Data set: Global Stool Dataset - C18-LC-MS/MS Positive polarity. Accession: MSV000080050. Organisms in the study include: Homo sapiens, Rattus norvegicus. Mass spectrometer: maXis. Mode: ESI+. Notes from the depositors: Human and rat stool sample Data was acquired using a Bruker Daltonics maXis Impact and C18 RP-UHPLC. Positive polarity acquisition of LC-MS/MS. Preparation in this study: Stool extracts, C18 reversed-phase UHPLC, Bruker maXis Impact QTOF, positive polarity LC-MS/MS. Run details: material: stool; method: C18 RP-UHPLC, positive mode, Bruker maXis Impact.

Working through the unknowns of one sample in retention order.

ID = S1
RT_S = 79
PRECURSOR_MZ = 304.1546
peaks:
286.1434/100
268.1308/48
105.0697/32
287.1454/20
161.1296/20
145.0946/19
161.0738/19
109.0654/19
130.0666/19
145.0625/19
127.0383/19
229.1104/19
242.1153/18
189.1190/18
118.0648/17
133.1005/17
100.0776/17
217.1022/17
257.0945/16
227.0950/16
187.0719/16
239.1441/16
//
Ion formula probably C17H22NO4+.
Chance of each structure for C17H21NO4 [M+H]+: Hydromorphinol, CN1CCC23c4c5ccc(O)c4OC2C(O)CCC3(O)C1C5: 0.30 | nor-6-Oxycodol, COc1ccc2c3c1OC1C(O)CCC4(O)C(C2)NCCC314: 0.12 | something else: 0.58
Peaks: 105.0697 = C8H9+ loss of C9H13NO4 | 109.0654 = C7H9O+ loss of C10H13NO3 | 118.0648 = C8H8N+ loss of C9H14O4 | 127.0383 = C6H7O3+ loss of C11H15NO | 130.0666 = C9H8N+ loss of C8H14O4 | 133.1005 = C10H13+ loss of C7H9NO4 | 242.1153 = C15H16NO2+ loss of C2H6O2 | 268.1308 = C17H18NO2+ loss of 2 H2O | 286.1434 = C17H20NO3+ loss of H2O

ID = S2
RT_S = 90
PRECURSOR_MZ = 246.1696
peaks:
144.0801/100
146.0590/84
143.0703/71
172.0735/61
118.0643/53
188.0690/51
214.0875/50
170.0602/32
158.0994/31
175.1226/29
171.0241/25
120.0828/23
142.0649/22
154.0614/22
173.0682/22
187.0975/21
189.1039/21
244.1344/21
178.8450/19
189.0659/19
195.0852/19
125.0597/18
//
Ion formula probably C12H24NO4+. This scan alone may not settle the call. Much of the strong signal is not assigned to this ion.

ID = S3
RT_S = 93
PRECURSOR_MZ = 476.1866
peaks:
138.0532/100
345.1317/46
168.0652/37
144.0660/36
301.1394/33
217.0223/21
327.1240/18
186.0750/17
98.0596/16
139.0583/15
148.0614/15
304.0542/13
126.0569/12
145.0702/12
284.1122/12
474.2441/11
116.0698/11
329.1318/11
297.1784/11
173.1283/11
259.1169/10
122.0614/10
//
Tentatively (anNAM)-Ae, CC(=O)NC1C2OCC(O2)C(O)C1OC(C)C(=O)NC(C)C(=O)NC(CCC(=O)O)C(=O)O or a related isomer (C19H29N3O11, [M+H]+).
Chance of each structure: (anNAM)-Ae, CC(=O)NC1C2OCC(O2)C(O)C1OC(C)C(=O)NC(C)C(=O)NC(CCC(=O)O)C(=O)O as [M+H]+: 0.24 | CC(=O)NC1C(O)OC(CO)C(O)C1OC(C)C(=O)NC(C)C(=O)NC(CCC(=O)O)C(=O)O as [M+H-H2O]+: 0.19 | something else: 0.57
Peaks: 98.0596 = C5H8NO+ | 116.0698 = C5H10NO2+ | 122.0614 = C7H8NO+ | 138.0532 = C7H8NO2+ | 144.0660 = C6H10NO3+ | 148.0614 = C5H10NO4+ | 168.0652 = C8H10NO3+ | 173.1283 = C8H17N2O2+ | 186.0750 = C8H12NO4+ | 259.1169 = C12H19O6+ | 301.1394 = C13H21N2O6+ loss of C6H9NO5

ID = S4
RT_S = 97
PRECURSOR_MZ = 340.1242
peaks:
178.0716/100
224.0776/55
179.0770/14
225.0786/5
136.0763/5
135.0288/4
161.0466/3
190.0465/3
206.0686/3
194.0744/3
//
[M+H]+ of C13H17N5O6; best candidate, uncertain: CC(Nc1nc2c(ncn2C2CC(O)C(CO)O2)c(=O)[nH]1)C(=O)O. Class: Purine nucleosides.
Chance of each structure for C13H17N5O6 [M+H]+: CC(Nc1nc2c(ncn2C2CC(O)C(CO)O2)c(=O)[nH]1)C(=O)O: 0.67 | CC(C(=O)O)n1c(N)nc2c(ncn2C2CC(O)C(CO)O2)c1=O: 0.03 | something else: 0.30
Peaks: 136.0763 = C8H10NO+ | 178.0716 = C7H8N5O+ loss of C6H10O5 | 224.0776 = C8H10N5O3+ loss of C5H8O3

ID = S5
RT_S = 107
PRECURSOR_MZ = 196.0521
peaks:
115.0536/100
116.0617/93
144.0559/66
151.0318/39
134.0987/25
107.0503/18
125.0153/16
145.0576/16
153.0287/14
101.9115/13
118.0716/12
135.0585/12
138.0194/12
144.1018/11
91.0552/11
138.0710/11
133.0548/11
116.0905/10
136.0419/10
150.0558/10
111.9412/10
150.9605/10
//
Ion formula probably C10H11ClNO+.
Peaks: 91.0552 = C7H7+ loss of C3H4ClNO | 107.0503 = C7H7O+ loss of C3H4ClN | 115.0536 = C9H7+ loss of CH4ClNO | 125.0153 = C7H6Cl+ loss of C3H5NO | 151.0318 = C9H8Cl+ loss of CH3NO

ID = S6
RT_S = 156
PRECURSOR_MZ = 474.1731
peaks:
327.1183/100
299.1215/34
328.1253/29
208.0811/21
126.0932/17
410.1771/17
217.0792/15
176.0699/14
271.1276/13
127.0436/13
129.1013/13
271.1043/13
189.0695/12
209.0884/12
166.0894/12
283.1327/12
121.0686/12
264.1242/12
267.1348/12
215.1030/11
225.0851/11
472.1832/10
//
[M+H]+ of C20H23N7O7; best candidate, uncertain: Folinic acid, Nc1nc(=O)c2c([nH]1)NCC(CNc1ccc(C(=O)NC(CCC(=O)O)C(=O)O)cc1)N2C=O.
Chance of each structure for C20H23N7O7 [M+H]+: Folinic acid, Nc1nc(=O)c2c([nH]1)NCC(CNc1ccc(C(=O)NC(CCC(=O)O)C(=O)O)cc1)N2C=O: 0.54 | 10-Formyltetrahydrofolate, Nc1nc2c(c(=O)[nH]1)NC(CN(C=O)c1ccc(C(=O)NC(CCC(=O)O)C(=O)O)cc1)CN2: 0.15 | CN1C(=O)c2nc(N)nc(=O)n2CC1CNc1ccc(C(=O)NC(CCC(=O)O)C(=O)O)cc1: 0.12 | Nc1nc(O)c2c(n1)NC(CNc1ccc(C(=O)NC(CCC(=O)O)C(=O)O)cc1)CN2C=O: 0.08 | something else: 0.11
Peaks: 126.0932 = C7H12NO+ | 129.1013 = C6H13N2O+ | 189.0695 = C15H9+ | 209.0884 = C5H13N4O5+ | 271.1043 = C10H15N4O5+

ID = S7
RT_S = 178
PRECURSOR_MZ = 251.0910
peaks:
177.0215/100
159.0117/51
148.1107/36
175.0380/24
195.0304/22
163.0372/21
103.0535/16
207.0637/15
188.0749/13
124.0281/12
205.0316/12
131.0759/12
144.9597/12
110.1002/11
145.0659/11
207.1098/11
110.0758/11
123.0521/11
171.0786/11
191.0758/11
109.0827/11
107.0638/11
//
Ion formula probably C13H15O5+. This scan alone may not settle the call. Much of the strong signal is not assigned to this ion.

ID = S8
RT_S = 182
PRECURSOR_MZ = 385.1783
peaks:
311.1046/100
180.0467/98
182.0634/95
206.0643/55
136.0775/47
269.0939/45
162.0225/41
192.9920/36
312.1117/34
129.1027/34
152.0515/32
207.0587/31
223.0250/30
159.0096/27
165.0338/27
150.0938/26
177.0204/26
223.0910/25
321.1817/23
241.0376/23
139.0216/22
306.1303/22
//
Ion formula probably C21H25N2O5+. This scan alone may not settle the call.
Peaks: 129.1027 = C6H13N2O+ | 136.0775 = C8H10NO+ | 306.1303 = C16H20NO5+ loss of C5H5N | 311.1046 = C17H15N2O4+ loss of C4H10O
